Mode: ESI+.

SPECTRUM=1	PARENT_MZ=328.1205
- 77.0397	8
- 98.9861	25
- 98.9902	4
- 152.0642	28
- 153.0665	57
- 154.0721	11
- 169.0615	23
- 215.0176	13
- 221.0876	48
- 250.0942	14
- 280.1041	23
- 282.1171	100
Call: Neutral losses: CH2O2 to 282.1171. By mass alone: 77.0397 C6H5+. Retention time: 21.6 min.

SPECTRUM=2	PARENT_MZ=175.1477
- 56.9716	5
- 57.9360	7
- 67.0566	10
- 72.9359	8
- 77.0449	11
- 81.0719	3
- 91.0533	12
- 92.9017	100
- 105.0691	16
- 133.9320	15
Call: The ion is C13H19+. May be an in-source fragment. Much of the strong signal is not assigned to this ion. Retention time: 21.7 min.

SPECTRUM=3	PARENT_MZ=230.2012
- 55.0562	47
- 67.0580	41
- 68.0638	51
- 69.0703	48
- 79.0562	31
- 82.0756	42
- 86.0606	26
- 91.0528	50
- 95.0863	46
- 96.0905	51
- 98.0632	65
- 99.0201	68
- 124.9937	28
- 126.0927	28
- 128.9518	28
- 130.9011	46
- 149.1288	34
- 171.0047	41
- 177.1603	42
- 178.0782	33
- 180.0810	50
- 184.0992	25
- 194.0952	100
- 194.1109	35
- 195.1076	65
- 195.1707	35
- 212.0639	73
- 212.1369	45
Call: Unassigned. Retention time: 21.7 min.

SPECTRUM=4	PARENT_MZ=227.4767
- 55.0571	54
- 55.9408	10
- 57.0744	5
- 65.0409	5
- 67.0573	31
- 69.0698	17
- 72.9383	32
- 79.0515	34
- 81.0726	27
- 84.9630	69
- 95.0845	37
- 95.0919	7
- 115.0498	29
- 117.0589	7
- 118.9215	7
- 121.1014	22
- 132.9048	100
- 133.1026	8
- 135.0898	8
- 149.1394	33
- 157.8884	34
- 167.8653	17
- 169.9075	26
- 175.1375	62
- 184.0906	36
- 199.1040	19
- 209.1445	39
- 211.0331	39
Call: Unknown. Retention time: 21.8 min.

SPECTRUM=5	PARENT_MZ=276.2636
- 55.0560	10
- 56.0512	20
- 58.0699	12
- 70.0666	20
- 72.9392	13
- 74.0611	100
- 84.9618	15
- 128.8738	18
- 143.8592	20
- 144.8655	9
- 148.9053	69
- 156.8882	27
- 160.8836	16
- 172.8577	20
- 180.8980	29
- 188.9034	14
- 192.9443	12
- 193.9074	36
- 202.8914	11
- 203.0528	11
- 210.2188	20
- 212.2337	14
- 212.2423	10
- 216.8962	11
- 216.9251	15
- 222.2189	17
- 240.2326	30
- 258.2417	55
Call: By mass alone: 74.0611 C3H8NO+. Retention time: 21.8 min.

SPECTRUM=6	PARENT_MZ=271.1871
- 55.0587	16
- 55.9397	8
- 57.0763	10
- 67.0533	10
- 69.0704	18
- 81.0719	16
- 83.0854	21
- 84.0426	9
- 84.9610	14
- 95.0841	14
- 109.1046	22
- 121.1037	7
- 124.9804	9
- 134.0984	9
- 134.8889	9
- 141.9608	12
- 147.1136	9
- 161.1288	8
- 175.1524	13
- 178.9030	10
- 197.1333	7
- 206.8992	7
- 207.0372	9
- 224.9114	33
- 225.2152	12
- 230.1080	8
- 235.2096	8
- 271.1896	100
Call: Neutral losses: HCl to 235.2096. By mass alone: 69.0704 C5H9+. Retention time: 21.9 min.

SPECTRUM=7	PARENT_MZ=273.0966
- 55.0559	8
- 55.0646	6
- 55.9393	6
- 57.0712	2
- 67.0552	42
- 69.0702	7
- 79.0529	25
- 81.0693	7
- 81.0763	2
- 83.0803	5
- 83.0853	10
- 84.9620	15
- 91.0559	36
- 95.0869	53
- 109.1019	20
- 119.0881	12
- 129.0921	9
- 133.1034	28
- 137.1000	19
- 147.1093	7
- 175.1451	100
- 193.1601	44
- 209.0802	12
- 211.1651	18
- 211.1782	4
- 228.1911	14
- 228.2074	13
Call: Neutral losses: CH2O2 + H2O to 209.0802. Peaks explained: 109.1019 C8H13+, 95.0869 C7H11+, 67.0552 C5H7+. Best ion formula, uncertain: C12H17O7+. Much of the strong signal is not assigned to this ion. Retention time: 21.9 min.

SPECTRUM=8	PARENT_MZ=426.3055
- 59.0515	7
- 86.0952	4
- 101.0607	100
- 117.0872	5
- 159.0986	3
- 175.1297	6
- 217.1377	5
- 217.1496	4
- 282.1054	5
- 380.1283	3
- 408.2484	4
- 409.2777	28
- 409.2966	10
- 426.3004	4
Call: Tentative formulas, best first: C20H44NO8+ (score 0.54, explains 37%). The first would be C20H40O8 as [M+NH4]+. If C20H44NO8+: assigned ions: 409.2777 C20H41O8+, 101.0607 C5H9O2+. Retention time: 21.9 min.

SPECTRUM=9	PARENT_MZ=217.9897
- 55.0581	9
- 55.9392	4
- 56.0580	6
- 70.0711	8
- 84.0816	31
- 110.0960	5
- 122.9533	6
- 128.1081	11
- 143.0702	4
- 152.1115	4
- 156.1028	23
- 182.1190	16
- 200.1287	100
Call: Unknown. Retention time: 22.0 min.

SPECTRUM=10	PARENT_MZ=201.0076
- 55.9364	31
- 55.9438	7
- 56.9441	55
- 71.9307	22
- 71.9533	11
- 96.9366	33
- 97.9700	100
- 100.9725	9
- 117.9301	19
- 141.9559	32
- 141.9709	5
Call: Likely inorganic or metal-containing ion. Retention time: 22.1 min.

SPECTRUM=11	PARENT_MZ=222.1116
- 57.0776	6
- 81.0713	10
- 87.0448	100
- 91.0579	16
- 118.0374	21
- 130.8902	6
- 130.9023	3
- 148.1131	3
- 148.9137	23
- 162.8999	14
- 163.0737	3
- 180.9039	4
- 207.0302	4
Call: Best ion formula, uncertain: C12H16NO3+. Another ion of the same compound would help confirm this. Retention time: 22.1 min.

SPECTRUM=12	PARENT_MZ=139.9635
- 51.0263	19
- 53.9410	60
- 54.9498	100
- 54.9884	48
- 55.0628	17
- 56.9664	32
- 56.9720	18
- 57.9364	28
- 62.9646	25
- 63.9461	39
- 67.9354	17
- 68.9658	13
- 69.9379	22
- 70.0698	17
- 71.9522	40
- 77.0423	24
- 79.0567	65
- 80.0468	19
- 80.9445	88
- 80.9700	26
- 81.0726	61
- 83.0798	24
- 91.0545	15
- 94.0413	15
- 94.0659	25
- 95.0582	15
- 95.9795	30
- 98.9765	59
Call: Unassigned. Retention time: 22.2 min.

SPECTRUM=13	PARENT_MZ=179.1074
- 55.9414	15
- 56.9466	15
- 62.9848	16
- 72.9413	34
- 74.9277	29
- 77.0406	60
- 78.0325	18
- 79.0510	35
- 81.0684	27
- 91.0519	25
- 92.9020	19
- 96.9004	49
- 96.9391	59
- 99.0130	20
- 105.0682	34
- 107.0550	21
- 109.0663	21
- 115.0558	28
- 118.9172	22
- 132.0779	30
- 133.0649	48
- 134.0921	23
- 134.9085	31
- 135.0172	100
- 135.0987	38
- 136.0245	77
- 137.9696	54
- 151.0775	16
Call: Neutral losses: C2H4 to 151.0775, C2H6O to 133.0649. Retention time: 22.2 min.

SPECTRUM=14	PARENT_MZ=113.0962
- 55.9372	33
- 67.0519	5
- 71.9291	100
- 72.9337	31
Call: C7H13O+; most likely C7H12O as [M+H]+. No structure assigned. Much of the strong signal is not assigned to this ion. Retention time: 22.2 min.

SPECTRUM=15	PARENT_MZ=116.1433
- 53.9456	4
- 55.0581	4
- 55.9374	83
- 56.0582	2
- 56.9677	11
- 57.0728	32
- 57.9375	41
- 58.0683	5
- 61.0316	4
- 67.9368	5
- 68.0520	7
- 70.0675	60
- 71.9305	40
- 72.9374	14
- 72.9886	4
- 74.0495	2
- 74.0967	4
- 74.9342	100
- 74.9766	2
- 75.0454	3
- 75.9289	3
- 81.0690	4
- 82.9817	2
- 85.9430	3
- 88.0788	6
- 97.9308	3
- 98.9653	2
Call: Best ion formula, uncertain: C7H18N+. Much of the strong signal is not assigned to this ion. Retention time: 22.2 min.

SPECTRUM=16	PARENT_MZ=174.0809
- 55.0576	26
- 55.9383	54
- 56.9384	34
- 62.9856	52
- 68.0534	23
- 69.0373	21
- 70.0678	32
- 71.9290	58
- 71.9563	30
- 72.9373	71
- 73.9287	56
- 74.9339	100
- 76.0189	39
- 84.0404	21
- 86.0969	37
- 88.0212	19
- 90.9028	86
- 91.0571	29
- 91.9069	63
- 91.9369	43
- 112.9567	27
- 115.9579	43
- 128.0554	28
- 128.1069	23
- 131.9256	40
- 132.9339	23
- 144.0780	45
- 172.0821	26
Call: By mass alone: 86.0969 C5H12N+. Retention time: 22.4 min.

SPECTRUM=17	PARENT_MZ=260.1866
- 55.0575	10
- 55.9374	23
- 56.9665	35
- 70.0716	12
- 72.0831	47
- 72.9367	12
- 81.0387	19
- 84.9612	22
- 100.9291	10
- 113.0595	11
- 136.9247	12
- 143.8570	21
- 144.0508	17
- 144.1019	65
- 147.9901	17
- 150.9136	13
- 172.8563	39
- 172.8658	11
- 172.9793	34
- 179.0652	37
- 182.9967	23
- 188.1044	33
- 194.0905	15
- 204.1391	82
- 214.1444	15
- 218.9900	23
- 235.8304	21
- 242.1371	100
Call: Neutral losses: C2H6O to 214.1444. Retention time: 22.5 min.

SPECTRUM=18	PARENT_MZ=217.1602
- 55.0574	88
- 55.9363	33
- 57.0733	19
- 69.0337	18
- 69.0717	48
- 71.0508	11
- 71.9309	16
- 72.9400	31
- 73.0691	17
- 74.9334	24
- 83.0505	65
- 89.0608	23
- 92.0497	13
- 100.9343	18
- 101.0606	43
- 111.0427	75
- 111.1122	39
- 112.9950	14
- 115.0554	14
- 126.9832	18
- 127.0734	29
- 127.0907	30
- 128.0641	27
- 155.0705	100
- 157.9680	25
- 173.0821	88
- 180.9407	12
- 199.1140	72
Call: By mass alone: 115.0554 C9H7+. Retention time: 22.6 min.

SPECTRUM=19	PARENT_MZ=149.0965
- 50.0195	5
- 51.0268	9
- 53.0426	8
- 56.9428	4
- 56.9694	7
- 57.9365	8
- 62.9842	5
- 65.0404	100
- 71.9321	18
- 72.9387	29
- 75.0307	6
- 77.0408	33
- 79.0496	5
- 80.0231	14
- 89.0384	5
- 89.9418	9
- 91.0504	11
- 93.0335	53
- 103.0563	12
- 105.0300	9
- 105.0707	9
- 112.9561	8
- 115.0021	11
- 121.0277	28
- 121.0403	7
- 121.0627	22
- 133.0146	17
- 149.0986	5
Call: Neutral losses: C4H8 to 93.0335. Best ion formula, uncertain: C10H13O+. May be an in-source fragment. Much of the strong signal is not assigned to this ion. Retention time: 22.6 min.

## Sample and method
Source given for the study: vinegar
Acquired on: Agilent 5977B,  TripleTOF5600
Material: commercial vinegar
Dataset: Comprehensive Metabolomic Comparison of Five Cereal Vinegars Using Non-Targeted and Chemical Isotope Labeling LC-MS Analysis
